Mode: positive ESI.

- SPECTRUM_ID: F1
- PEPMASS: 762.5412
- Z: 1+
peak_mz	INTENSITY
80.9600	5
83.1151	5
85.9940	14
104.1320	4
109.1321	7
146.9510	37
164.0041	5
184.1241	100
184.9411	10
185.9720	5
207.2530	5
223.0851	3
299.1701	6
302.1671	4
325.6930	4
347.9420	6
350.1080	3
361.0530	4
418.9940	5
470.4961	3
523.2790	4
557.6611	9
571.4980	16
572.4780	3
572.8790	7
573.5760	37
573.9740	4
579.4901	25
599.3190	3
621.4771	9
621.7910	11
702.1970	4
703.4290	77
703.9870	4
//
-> Ion formula C42H78NNaO7P+; adduct and structure open. Another ion of the same compound would help confirm this. Observed at 24.1 min.

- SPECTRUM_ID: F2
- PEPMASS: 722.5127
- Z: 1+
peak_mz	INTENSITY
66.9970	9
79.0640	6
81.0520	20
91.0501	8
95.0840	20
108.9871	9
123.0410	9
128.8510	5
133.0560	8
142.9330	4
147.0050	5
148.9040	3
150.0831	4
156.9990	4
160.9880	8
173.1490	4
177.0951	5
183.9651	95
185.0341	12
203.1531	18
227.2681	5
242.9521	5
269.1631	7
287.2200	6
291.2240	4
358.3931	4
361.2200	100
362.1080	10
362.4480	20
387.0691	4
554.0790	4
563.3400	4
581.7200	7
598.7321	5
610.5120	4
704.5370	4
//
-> Ion formula probably C41H73NO7P+. Another ion of the same compound would help confirm this. Observed at 24.1 min.

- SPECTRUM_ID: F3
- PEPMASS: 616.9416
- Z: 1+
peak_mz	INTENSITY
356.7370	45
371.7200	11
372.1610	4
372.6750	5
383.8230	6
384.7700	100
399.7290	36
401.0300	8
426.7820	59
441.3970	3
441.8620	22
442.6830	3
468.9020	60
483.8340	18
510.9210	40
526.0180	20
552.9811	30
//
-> Likely inorganic or metal-containing ion. Observed at 24.1 min.

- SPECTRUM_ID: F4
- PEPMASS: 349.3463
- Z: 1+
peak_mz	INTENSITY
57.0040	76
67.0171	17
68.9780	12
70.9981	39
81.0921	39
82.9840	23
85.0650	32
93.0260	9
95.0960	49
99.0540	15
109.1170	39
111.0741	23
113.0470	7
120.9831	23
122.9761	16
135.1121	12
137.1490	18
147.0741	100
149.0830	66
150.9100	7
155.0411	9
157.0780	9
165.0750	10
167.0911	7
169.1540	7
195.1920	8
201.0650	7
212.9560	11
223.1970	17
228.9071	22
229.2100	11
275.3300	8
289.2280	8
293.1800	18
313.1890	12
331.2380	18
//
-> No confident match or formula. Observed at 24.1 min.

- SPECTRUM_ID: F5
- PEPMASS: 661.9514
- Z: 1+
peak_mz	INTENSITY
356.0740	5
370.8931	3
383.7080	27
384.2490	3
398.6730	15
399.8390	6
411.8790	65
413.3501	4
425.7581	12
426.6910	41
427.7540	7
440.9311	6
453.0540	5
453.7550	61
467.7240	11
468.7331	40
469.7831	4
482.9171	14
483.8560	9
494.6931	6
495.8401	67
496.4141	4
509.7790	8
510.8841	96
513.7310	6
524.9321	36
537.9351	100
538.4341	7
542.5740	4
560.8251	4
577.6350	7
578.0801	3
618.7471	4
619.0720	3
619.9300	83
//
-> Likely inorganic or metal-containing ion. Observed at 24.1 min.

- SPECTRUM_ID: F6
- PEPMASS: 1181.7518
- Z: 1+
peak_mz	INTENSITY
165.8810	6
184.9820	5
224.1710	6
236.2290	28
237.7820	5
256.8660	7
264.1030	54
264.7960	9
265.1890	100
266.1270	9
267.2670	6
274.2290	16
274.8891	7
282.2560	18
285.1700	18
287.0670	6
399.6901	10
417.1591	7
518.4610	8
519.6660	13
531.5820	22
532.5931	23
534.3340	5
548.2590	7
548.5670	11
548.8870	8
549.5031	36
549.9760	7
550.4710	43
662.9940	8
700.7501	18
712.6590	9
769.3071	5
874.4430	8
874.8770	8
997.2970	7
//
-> Ion formula C59H109N2O21+; adduct and structure open. A better scan would help confirm this. Observed at 24.1 min.

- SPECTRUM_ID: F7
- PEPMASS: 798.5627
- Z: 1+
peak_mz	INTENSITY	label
86.0580	19
146.9560	20
184.0650	75
184.9550	13
185.9940	6	C6H5NO4P+
467.3000	20
504.3570	4
593.6070	15
615.5601	100
739.5250	32
//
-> Likely the lipid PC 34:1;O (C42H82NO9P, [M+Na]+). Another ion of the same compound would help confirm this. Observed at 24.1 min.

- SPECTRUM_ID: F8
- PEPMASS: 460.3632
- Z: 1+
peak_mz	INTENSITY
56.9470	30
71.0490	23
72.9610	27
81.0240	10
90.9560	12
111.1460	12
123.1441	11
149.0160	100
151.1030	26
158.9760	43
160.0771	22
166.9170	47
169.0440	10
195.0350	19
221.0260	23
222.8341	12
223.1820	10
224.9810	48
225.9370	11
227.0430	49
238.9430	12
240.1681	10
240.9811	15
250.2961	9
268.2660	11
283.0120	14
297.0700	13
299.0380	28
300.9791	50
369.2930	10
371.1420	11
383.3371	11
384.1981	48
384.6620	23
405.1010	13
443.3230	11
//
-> Unassigned. Observed at 24.1 min.

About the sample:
Organism: Homo sapiens
MS platform: Orbitrap Eclipse
Method: MS/MS in quadrupole linear ion trap
Material: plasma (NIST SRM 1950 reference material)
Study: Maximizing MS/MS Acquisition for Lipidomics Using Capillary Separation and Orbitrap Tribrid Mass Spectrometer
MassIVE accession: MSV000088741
